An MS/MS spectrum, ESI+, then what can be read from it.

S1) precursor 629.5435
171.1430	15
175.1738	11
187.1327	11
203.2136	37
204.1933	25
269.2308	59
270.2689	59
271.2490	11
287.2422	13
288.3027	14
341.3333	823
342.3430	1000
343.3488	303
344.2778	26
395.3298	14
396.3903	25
Best ion formula, uncertain: C41H71O4+. What was isolated is the M+2 isotope of that ion. Retention time: 17.3 min.

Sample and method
Sample origin: Homo sapiens
MS platform: LTQ Orbitrap Velos
Treatment: viral protein NSP13 plasmid
Time: 48 h
Material: cells
Strain: HEK293T
Title: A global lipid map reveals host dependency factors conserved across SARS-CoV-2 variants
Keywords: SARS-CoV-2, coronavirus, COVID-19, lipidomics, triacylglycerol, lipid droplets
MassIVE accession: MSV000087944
